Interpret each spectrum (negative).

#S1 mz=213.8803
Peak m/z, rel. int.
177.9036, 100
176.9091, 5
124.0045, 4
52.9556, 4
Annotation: Reads as inorganic or metal-containing ion. Estimated probability 0.65. Retention time: 43 s. CE 30.

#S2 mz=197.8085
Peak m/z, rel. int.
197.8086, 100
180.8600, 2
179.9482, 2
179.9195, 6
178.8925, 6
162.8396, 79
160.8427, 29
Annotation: Reads as inorganic or metal-containing ion. A better scan would help confirm this. Estimated probability 0.78. Retention time: 44 s. CE 30.

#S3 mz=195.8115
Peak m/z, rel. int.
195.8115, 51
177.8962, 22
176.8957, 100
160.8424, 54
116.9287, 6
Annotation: Reads as inorganic or metal-containing ion. Estimated probability 0.80. Retention time: 44 s. CE 30.

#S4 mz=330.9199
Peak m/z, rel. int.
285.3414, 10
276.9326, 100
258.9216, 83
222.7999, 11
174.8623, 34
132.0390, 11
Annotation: Reads as inorganic or metal-containing ion. Estimated probability 0.80. Retention time: 44 s. CE 30.

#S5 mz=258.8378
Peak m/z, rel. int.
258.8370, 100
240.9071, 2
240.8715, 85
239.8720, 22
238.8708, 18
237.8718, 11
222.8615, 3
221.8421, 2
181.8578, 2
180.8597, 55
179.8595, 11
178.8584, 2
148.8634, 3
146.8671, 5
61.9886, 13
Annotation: Reads as inorganic or metal-containing ion. Estimated probability 0.80. Retention time: 44 s. CE 30.

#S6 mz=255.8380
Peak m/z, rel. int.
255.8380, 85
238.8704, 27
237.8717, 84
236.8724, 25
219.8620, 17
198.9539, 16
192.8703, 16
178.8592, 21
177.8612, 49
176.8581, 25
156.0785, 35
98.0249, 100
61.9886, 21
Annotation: No annotation. The spectrum may be mixed. Retention time: 44 s. CE 30.

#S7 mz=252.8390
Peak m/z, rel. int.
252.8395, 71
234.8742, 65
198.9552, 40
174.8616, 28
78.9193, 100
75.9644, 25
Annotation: Reads as inorganic or metal-containing ion. Estimated probability 0.65. The spectrum may be mixed. Retention time: 45 s. CE 30.

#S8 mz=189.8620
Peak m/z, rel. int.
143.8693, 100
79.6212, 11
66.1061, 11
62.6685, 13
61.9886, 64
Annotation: Reads as inorganic or metal-containing ion. Estimated probability 0.80. Retention time: 45 s. CE 30.

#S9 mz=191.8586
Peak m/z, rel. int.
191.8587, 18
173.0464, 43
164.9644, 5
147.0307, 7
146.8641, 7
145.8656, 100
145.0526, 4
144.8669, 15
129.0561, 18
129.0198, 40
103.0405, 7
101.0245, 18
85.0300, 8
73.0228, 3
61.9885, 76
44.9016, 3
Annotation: No confident match or formula. Retention time: 45 s. CE 30.

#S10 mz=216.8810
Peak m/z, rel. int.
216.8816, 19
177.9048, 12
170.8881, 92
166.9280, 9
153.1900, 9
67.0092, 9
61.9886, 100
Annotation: Reads as inorganic or metal-containing ion. A better scan would help confirm this. Estimated probability 0.77. Retention time: 45 s. CE 30.

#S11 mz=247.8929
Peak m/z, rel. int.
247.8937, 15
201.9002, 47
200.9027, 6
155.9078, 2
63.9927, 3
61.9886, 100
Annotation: Reads as inorganic or metal-containing ion. Estimated probability 0.80. Retention time: 46 s. CE 30.

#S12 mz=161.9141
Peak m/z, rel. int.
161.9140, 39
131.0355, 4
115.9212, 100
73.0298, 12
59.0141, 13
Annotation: Reads as inorganic or metal-containing ion. Estimated probability 0.80. Retention time: 46 s. CE 30.

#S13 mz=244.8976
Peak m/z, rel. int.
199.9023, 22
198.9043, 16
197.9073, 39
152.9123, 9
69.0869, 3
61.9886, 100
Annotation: Reads as inorganic or metal-containing ion. Estimated probability 0.80. Retention time: 46 s. CE 30.

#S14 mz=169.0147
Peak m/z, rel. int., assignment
169.0151, 62, precursor
161.9712, 10, 
136.2814, 8, 
125.0249, 100, C6H5O3- loss of CO2
110.6965, 9, 
94.6850, 10, 
64.5744, 8, 
Annotation: C7H5O5-; most likely C7H6O5 as [M-H]-. No structure assigned. A better scan would help confirm this. Estimated probability 0.92. Retention time: 46 s. CE 30.
Ranked candidates for C7H6O5 [M-H]-: 30% Gallic acid, O=C(O)c1cc(O)c(O)c(O)c1; 21% Phloroglucinol carboxylic acid, O=C(O)c1c(O)cc(O)cc1O; 5% 4-hydroxy-2-methyl-6-oxopyran-3-carboxylic acid, Cc1oc(=O)cc(O)c1C(=O)O; 3% 2,3,5-Trihydroxybenzoic acid, O=C(O)c1cc(O)cc(O)c1O; 41% something else

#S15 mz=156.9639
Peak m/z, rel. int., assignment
156.9639, 100, precursor
93.0022, 25, C2H5O2S- loss of O2S
80.9655, 66, HO3S- loss of C2H4OS
77.0072, 27, C2H5OS- loss of SO3
Annotation: Tentatively 1-hydroxy-2-sulfosulfanylethane, O=S(=O)(O)SCCO (C2H6O4S2, [M-H]-). Likely class: Organic sulfuric acids and derivatives. Estimated probability 0.67. Retention time: 47 s. CE 30.
Ranked candidates for C2H6O4S2 [M-H]-: 67% 1-hydroxy-2-sulfosulfanylethane, O=S(=O)(O)SCCO; 6% sulfosulfanyloxyethane, CCOSS(=O)(=O)O; 27% something else

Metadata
Source: Acinetobacter johnsonii
MS platform: Thermo Orbitrap Exploris 120
Preparation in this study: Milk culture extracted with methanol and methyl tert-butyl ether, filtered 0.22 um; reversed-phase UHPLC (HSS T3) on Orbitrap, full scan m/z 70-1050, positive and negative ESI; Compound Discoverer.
Sample metadata: group: psychrophile; strain: isolate F22; material: sterilized milk culture; treatment: psychrophilic isolate inoculated, 6.5 C for 10 days; method: negative ion mode
Project: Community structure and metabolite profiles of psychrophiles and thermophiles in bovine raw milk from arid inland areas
